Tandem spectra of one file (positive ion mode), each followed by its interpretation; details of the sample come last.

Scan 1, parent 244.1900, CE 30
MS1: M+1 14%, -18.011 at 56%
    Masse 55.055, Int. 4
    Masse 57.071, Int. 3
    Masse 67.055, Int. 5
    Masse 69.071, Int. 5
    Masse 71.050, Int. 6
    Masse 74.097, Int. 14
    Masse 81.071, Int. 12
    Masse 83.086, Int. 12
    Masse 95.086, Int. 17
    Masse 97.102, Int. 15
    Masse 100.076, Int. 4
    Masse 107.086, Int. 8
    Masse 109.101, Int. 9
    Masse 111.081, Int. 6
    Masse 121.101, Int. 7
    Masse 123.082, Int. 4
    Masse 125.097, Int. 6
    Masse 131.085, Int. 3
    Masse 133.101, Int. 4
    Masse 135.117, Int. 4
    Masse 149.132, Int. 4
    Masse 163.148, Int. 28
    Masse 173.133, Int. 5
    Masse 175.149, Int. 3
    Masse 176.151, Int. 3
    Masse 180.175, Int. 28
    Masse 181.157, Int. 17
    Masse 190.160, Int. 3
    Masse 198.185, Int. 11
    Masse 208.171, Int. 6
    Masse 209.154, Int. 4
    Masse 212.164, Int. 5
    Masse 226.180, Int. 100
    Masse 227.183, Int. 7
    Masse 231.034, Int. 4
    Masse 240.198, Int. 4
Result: C13H26NO3+; most likely C13H25NO3 as [M+H]+. No structure assigned. Retention time: 18.2 min.

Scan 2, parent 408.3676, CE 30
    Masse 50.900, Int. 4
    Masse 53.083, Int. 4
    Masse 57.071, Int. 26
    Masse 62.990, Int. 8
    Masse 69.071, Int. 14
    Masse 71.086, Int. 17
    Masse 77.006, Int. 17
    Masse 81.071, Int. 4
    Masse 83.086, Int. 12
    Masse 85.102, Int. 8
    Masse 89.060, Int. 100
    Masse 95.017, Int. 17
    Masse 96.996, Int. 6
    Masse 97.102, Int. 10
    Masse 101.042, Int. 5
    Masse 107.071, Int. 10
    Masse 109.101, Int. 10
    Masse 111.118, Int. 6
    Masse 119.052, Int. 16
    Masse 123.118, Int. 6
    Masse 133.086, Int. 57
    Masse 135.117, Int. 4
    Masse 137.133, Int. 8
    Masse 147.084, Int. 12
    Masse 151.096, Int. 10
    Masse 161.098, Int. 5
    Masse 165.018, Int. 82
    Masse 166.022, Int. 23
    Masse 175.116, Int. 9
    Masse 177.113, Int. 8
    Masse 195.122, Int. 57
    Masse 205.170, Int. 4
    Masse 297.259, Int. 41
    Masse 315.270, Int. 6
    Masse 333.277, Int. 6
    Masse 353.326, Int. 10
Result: C22H50NO5+; most likely C22H46O5 as [M+NH4]+. No structure assigned. Retention time: 18.3 min.

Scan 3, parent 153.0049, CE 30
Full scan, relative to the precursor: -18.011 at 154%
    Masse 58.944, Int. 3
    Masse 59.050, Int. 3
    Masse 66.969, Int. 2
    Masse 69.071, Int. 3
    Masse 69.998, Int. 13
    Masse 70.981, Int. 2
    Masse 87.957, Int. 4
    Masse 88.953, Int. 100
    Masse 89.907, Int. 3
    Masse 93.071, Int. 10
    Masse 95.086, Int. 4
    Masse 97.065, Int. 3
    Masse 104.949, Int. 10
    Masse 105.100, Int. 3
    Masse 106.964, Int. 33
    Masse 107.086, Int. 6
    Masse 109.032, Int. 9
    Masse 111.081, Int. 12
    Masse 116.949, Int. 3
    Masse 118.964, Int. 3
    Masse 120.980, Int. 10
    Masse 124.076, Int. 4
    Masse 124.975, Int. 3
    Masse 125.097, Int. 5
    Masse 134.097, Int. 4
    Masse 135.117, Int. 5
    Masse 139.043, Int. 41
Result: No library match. Formula: undetermined. Neutral losses: C2H6O to 106.964. Retention time: 18.3 min.

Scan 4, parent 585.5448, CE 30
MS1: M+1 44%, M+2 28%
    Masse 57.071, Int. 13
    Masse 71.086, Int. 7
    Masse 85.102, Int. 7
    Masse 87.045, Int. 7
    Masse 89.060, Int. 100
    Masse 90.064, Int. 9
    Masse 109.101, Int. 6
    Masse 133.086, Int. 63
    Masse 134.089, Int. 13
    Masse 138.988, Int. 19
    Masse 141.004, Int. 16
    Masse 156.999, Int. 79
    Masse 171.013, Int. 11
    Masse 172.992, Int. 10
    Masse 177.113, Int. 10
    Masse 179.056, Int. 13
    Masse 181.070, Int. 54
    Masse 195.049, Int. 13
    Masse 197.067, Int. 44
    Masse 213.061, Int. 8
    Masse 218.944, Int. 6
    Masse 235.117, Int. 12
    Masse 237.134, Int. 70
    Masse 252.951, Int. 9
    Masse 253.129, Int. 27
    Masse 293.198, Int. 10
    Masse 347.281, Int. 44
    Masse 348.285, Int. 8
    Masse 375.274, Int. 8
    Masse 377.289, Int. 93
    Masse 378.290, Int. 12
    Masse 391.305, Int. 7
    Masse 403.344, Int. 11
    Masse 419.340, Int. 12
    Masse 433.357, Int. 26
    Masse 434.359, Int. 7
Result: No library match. Formula: undetermined. Low-mass fragments fit 133.086 C6H13O3+, 109.101 C8H13+, 89.060 C4H9O2+, 85.102 C6H13+, 71.086 C5H11+. Retention time: 18.3 min.

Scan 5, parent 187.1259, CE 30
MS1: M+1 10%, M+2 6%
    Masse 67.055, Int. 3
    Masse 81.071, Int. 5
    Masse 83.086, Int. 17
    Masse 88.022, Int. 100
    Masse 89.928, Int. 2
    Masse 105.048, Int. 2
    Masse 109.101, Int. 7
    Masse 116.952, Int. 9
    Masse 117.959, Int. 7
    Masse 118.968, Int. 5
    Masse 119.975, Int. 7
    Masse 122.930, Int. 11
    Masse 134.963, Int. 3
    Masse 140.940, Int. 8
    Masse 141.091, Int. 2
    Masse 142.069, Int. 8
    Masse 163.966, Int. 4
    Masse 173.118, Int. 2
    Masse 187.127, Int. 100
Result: [M+H]+ of C9H18N2S; best candidate, uncertain: 3-cyclohexyl-1,1-dimethylthiourea, CN(C)C(=S)NC1CCCCC1. Confidence 0.62. Retention time: 18.3 min.
Ranked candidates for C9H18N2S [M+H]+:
  3-cyclohexyl-1,1-dimethylthiourea, CN(C)C(=S)NC1CCCCC1 62%
  other 38%
Assigned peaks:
  m/z 81.071 C6H9+ (C3H10N2S lost)
  m/z 83.086 C6H11+ (C3H8N2S lost)
  m/z 88.022 C3H6NS+ (C6H13N lost)
  m/z 109.101 C8H13+ (CH6N2S lost)
  m/z 142.069 C7H12NS+ (C2H7N lost)
  m/z 187.127 C9H19N2S+ precursor

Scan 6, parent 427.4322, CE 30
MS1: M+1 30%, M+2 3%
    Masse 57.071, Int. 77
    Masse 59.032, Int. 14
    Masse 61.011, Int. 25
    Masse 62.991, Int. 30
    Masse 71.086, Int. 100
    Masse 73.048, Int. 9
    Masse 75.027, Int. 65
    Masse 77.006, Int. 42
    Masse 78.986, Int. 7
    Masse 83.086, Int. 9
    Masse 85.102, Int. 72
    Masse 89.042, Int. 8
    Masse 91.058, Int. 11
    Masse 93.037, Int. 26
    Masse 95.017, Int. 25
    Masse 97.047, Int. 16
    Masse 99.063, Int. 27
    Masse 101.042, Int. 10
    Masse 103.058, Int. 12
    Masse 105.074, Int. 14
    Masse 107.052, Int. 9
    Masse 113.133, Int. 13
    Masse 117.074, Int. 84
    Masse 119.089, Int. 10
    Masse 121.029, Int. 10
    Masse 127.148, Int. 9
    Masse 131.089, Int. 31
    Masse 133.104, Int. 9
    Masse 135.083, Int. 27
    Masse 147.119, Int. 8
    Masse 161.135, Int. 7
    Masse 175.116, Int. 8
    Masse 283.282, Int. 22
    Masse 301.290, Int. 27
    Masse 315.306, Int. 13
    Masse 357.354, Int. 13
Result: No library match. Formula: undetermined. Low-mass fragments fit 113.133 C8H17+, 85.102 C6H13+, 83.086 C6H11+, 71.086 C5H11+. Retention time: 18.3 min.

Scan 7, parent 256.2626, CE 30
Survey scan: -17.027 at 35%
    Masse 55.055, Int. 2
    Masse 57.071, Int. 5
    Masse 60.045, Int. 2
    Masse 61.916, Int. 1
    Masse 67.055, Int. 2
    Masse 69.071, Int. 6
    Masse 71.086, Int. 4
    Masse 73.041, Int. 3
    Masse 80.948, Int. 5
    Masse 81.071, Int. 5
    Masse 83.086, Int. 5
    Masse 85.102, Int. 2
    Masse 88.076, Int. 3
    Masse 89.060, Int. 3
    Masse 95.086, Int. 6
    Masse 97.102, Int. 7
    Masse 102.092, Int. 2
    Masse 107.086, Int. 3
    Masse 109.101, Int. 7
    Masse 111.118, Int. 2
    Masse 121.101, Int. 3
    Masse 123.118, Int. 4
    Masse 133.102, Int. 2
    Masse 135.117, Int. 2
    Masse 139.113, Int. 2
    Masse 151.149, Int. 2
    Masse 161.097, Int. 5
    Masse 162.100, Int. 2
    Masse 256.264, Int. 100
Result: C16H34NO+; most likely C16H33NO as [M+H]+. No structure assigned. Confidence 0.72. Retention time: 18.2 min.
Ranked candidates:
  Palmitamide, CCCCCCCCCCCCCCCC(N)=O as [M+H]+ 30%
  hexadec-9-en-2-one, CCCCCCC=CCCCCCCC(C)=O as [M+NH4]+ 3%
  other 67%
Assigned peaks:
  m/z 55.055 C4H7+
  m/z 57.071 C4H9+ (C12H25NO lost)
  m/z 60.045 C2H6NO+ (C14H28 lost)
  m/z 67.055 C5H7+ (C11H27NO lost)
  m/z 69.071 C5H9+ (C11H25NO lost)
  m/z 71.086 C5H11+ (C11H23NO lost)
  m/z 81.071 C6H9+ (C10H25NO lost)
  m/z 83.086 C6H11+ (C10H23NO lost)
  m/z 85.102 C6H13+ (C10H21NO lost)
  m/z 88.076 C4H10NO+ (C12H24 lost)
  m/z 95.086 C7H11+ (C9H23NO lost)
  m/z 97.102 C7H13+ (C9H21NO lost)
  m/z 102.092 C5H12NO+ (C11H22 lost)
  m/z 107.086 C8H11+ (C8H23NO lost)
  m/z 109.101 C8H13+ (C8H21NO lost)
  m/z 111.118 C8H15+ (C8H19NO lost)
  m/z 121.101 C9H13+ (C7H21NO lost)
  m/z 123.118 C9H15+ (C7H19NO lost)
  m/z 135.117 C10H15+ (C6H19NO lost)
  m/z 139.113 C9H15O+ (C7H19N lost)
  m/z 256.264 C16H34NO+ precursor

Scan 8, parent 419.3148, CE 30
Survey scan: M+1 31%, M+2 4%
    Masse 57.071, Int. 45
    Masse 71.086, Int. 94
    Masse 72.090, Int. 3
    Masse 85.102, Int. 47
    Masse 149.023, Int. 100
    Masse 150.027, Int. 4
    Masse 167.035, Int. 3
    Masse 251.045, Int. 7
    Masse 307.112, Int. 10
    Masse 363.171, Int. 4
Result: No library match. Formula: undetermined. Low-mass fragments fit 85.102 C6H13+, 71.086 C5H11+. Retention time: 18.3 min.

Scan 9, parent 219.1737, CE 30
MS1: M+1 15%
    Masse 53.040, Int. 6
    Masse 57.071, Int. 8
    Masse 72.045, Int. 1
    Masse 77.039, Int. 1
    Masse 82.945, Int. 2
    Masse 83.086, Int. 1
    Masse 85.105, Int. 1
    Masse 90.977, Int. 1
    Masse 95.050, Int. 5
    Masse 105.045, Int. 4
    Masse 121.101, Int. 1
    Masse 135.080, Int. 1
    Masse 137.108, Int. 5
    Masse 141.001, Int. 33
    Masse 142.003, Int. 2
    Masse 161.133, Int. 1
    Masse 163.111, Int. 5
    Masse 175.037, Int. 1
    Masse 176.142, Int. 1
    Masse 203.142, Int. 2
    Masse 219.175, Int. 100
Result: Ion formula probably C15H23O+. Retention time: 18.3 min.

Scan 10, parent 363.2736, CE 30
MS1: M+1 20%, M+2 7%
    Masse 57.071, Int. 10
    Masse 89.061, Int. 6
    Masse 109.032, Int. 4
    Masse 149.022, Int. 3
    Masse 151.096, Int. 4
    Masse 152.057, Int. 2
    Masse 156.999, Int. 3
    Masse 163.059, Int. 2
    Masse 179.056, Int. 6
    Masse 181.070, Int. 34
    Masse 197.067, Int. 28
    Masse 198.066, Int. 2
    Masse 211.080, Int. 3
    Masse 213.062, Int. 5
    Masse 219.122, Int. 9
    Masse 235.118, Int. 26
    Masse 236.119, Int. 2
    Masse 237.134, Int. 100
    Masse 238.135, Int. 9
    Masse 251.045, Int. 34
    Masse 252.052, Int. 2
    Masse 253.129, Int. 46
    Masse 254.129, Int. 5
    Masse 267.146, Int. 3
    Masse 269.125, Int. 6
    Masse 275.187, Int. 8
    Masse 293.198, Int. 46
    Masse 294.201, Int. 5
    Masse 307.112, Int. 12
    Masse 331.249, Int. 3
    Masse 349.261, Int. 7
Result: Ion formula probably C19H39O6+. The call may need more than this one scan. Confidence 0.65. Retention time: 18.2 min.
Assigned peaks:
  m/z 57.071 C4H9+
  m/z 89.061 C4H9O2+
  m/z 179.056 C6H11O6+ (C13H28 lost)
  m/z 235.118 C10H19O6+ (C9H20 lost)
  m/z 237.134 C10H21O6+ (C9H18 lost)
  m/z 275.187 C14H27O5+ (C5H12O lost)
  m/z 293.198 C14H29O6+ (C5H10 lost)
  m/z 349.261 C18H37O6+ (CH2 lost)

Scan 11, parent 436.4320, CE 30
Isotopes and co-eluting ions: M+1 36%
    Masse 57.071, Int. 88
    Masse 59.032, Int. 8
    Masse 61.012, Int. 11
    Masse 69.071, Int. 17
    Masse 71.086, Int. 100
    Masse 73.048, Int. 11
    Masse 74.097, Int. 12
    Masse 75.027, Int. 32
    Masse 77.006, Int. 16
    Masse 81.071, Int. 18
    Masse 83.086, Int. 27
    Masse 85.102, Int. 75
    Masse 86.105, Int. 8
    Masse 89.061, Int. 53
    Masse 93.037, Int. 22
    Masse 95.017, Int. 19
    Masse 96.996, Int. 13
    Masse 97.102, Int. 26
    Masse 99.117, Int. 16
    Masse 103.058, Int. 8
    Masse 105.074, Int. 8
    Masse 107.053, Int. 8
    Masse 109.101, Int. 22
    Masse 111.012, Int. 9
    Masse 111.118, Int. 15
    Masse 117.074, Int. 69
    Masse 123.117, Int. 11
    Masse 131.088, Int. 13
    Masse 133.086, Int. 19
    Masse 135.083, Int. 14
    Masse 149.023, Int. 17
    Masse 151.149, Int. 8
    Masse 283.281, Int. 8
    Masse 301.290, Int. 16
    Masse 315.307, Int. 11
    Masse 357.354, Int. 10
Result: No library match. Formula: undetermined. Low-mass fragments fit 151.149 C11H19+, 133.086 C6H13O3+, 111.118 C8H15+, 109.101 C8H13+, 99.117 C7H15+, 97.102 C7H13+, 89.061 C4H9O2+, 85.102 C6H13+, 83.086 C6H11+, 81.071 C6H9+, 74.097 C4H12N+, 71.086 C5H11+, 69.071 C5H9+. Retention time: 18.2 min.

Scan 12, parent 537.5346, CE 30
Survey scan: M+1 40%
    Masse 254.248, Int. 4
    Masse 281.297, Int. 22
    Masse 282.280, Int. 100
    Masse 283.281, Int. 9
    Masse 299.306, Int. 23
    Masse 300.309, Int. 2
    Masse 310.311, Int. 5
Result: Tentatively N-[2-(hexadecanoylamino)ethyl]hexadecanamide, CCCCCCCCCCCCCCCC(=O)NCCNC(=O)CCCCCCCCCCCCCCC or a related isomer (C34H68N2O2, [M+H]+). Class: Fatty Acyls. Confidence 0.68. Retention time: 18.2 min.
Ranked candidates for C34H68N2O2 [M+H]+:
  N-[2-(hexadecanoylamino)ethyl]hexadecanamide, CCCCCCCCCCCCCCCC(=O)NCCNC(=O)CCCCCCCCCCCCCCC 68%
  other 32%
Assigned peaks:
  m/z 254.248 C16H32NO+
  m/z 282.280 C18H36NO+
  m/z 310.311 C20H40NO+

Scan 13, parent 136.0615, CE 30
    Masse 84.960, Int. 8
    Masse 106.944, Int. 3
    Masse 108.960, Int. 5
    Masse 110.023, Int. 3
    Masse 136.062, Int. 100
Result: Ion formula probably C5H6N5+. Retention time: 18.3 min.

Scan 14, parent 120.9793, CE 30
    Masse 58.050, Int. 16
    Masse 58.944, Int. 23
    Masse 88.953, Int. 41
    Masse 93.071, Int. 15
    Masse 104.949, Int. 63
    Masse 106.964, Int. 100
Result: Reads as inorganic or metal-containing ion. Confidence 0.80. Retention time: 18.3 min.

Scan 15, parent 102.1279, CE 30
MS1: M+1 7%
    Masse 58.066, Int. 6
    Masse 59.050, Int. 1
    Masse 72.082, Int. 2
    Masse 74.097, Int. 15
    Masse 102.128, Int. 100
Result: [M+H]+ of C6H15N, probably Triethylamine, CCN(CC)CC. Class: Organonitrogen compounds. Confidence 0.77. Retention time: 18.3 min.
Ranked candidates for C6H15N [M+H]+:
  Triethylamine, CCN(CC)CC 77%
  other 23%
Assigned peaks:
  m/z 58.066 C3H8N+ (C3H8 lost)
  m/z 72.082 C4H10N+ (C2H6 lost)
  m/z 74.097 C4H12N+ (C2H4 lost)
  m/z 102.128 C6H16N+ precursor

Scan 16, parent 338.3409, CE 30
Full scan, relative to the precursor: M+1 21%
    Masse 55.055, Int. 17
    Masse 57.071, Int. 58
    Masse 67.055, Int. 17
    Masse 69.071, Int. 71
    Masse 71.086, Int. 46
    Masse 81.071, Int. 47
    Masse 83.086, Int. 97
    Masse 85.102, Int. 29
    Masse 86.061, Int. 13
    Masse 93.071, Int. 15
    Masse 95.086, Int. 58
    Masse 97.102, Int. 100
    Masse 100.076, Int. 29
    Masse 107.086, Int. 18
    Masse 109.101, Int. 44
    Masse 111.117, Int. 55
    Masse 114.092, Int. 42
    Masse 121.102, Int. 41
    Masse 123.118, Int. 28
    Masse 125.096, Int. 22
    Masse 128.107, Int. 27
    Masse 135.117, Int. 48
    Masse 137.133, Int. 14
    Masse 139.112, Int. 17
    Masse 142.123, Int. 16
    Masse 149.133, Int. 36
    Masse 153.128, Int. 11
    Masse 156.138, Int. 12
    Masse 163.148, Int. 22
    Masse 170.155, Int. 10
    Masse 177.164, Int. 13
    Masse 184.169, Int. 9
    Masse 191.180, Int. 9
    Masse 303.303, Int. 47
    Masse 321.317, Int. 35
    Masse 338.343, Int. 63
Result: C22H44NO+; most likely C22H43NO as [M+H]+. No structure assigned. Class: Fatty Acyls. Confidence 0.95. Retention time: 18.3 min.
Assigned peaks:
  m/z 55.055 C4H7+
  m/z 57.071 C4H9+
  m/z 67.055 C5H7+
  m/z 69.071 C5H9+
  m/z 71.086 C5H11+
  m/z 81.071 C6H9+
  m/z 83.086 C6H11+
  m/z 85.102 C6H13+
  m/z 86.061 C4H8NO+
  m/z 93.071 C7H9+
  m/z 95.086 C7H11+
  m/z 97.102 C7H13+
  m/z 100.076 C5H10NO+
  m/z 107.086 C8H11+
  m/z 109.101 C8H13+
  m/z 111.117 C8H15+
  m/z 114.092 C6H12NO+
  m/z 121.102 C9H13+
  m/z 123.118 C9H15+
  m/z 125.096 C8H13O+
  m/z 128.107 C7H14NO+
  m/z 135.117 C10H15+
  m/z 137.133 C10H17+
  m/z 139.112 C9H15O+ (C13H29N lost)
  m/z 142.123 C8H16NO+ (C14H28 lost)
  m/z 149.133 C11H17+ (C11H27NO lost)
  m/z 153.128 C10H17O+ (C12H27N lost)
  m/z 156.138 C9H18NO+ (C13H26 lost)
  m/z 163.148 C12H19+ (C10H25NO lost)
  m/z 170.155 C10H20NO+ (C12H24 lost)
  m/z 177.164 C13H21+ (C9H23NO lost)
  m/z 321.317 C22H41O+ (NH3 lost)
  m/z 338.343 C22H44NO+ precursor

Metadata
Species: Homo sapiens
MS platform: Agilent 6545 QTOF
Sample metadata: genotype: KDM2B knockdown (shKDM2B); strain: MDA-MB-231; extract: 80% methanol; material: breast cancer cells; chromatography: Reversed phase; Agilent InfityLab Poroshell 120 SB-C18 (100 x 2.1mm, 2.7um)
Study: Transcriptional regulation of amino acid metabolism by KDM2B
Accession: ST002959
